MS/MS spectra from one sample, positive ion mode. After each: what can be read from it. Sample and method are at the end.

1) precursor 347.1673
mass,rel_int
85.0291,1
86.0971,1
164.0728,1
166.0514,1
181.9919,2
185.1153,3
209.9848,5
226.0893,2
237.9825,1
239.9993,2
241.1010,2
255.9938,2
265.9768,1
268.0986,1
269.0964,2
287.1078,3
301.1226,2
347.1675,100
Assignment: Precursor loses C6H10O5 to 185.1153. By mass alone: 86.0971 C5H12N+, 85.0291 C4H5O2+. No confident formula. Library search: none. Observed at 2.2 min.

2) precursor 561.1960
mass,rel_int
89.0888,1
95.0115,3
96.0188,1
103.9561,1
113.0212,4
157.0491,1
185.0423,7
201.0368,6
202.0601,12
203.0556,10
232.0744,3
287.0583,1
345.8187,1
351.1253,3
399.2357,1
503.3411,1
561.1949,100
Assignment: Tentatively COc1cc(C(OC2OC(CO)C(O)C(O)C2O)C(CO)Oc2ccc(C=CCO)cc2OC)ccc1O or a related isomer (C26H34O12, [M+Na]+). Observed at 2.2 min.
Peaks:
- m/z 113.0212 C3H6NaO3+
- m/z 157.0491 C7H9O4+
- m/z 185.0423 C6H10NaO5+
- m/z 201.0368 C6H10NaO6+
- m/z 202.0601 C10H11NaO3+•
- m/z 203.0556 C8H11O6+
- m/z 351.1253 C12H24NaO10+
- m/z 561.1949 C26H34NaO12+ (precursor)
Candidates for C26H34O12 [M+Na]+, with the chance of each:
- COc1cc(C(OC2OC(CO)C(O)C(O)C2O)C(CO)Oc2ccc(C=CCO)cc2OC)ccc1O, p=23%
- COc1ccc(C(OC2OC(CO)C(O)C(O)C2O)C(CO)Oc2ccc(C=CCO)cc2OC)cc1O, p=10%
- Citrusin A, COc1cc(C=CCO)ccc1OC(CO)C(O)c1ccc(OC2OC(CO)C(O)C(O)C2O)c(OC)c1, p=6%
- COc1cc(C(O)C(COC2OC(CO)C(O)C(O)C2O)Oc2ccc(C=CCO)cc2OC)ccc1O, p=5%
- other, p=56%

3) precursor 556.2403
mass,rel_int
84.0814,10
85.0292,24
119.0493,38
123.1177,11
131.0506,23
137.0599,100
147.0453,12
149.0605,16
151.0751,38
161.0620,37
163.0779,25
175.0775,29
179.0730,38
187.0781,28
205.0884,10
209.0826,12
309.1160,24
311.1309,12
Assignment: Best ion formula, uncertain: C26H38NO12+. A better scan would help confirm this. Observed at 2.2 min.
Peaks:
- m/z 85.0292 C4H5O2+
- m/z 119.0493 C8H7O+
- m/z 123.1177 C9H15+
- m/z 137.0599 C8H9O2+
- m/z 149.0605 C9H9O2+
- m/z 151.0751 C9H11O2+
- m/z 179.0730 C13H9N+•

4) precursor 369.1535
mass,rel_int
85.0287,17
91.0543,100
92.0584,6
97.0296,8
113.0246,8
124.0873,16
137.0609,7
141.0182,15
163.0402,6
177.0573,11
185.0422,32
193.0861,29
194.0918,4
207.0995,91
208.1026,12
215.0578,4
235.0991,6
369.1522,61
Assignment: C16H26NaO8+; most likely C16H26O8 as [M+Na]+. No structure assigned. Observed at 2.2 min.
Peaks:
- m/z 85.0287 C4H5O2+
- m/z 91.0543 C7H7+
- m/z 141.0182 C6H5O4+
- m/z 185.0422 C6H10NaO5+
- m/z 193.0861 C11H13O3+
- m/z 207.0995 C10H16NaO3+
- m/z 369.1522 C16H26NaO8+ (precursor)

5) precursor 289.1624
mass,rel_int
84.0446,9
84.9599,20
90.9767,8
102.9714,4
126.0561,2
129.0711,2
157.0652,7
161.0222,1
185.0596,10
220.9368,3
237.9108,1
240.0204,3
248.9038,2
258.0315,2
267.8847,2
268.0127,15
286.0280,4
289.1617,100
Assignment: Best ion formula, uncertain: C12H26NaO6+. Another ion of the same compound would help confirm this. Observed at 2.2 min.

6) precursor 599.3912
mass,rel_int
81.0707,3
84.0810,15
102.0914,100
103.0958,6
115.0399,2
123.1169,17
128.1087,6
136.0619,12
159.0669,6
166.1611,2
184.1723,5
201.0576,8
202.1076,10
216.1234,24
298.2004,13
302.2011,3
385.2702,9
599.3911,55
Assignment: By mass alone: 159.0669 C8H7N4+, 136.0619 C5H6N5+, 123.1169 C9H15+, 102.0914 C5H12NO+, 84.0810 C5H10N+. No confident formula. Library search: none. Observed at 2.2 min.

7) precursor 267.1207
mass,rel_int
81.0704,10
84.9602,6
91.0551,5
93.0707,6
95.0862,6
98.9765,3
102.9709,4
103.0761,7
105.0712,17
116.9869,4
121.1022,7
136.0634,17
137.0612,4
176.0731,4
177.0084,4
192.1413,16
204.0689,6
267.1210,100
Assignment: By mass alone: 103.0761 C5H11O2+, 95.0862 C7H11+, 81.0704 C6H9+. No confident formula. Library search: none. Observed at 2.2 min.

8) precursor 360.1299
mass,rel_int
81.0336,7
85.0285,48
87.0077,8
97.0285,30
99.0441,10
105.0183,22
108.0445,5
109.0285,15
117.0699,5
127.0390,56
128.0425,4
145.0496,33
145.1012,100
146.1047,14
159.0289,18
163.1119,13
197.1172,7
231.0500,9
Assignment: Tentatively O=C(O)CC(=O)OCC1OC(Oc2ccccc2)C(O)C(O)C1O or a related isomer (C15H18O9, [M+NH4]+). Observed at 2.2 min.
Peaks:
- m/z 81.0336 C5H5O+
- m/z 85.0285 C4H5O2+
- m/z 87.0077 C3H3O3+
- m/z 97.0285 C5H5O2+
- m/z 99.0441 C5H7O2+
- m/z 105.0183 C3H5O4+
- m/z 109.0285 C6H5O2+
- m/z 117.0699 C9H9+
- m/z 127.0390 C6H7O3+
- m/z 145.0496 C6H9O4+
- m/z 145.1012 C11H13+
- m/z 159.0289 C6H7O5+
- m/z 163.1119 C11H15O+
- m/z 197.1172 C11H17O3+
- m/z 231.0500 C9H11O7+
Candidates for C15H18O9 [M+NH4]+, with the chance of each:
- O=C(O)CC(=O)OCC1OC(Oc2ccccc2)C(O)C(O)C1O, p=69%
- other, p=31%

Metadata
Organism: Zea mays with Bacillus subtilis
MS platform: Q-Exactive
Preparation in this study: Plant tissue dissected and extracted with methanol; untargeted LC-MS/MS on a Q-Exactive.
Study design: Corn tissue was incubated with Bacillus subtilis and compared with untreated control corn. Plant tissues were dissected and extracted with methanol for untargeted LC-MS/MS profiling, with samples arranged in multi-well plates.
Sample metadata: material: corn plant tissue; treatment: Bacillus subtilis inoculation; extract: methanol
Data set: Corn-Bacillus Interaction V
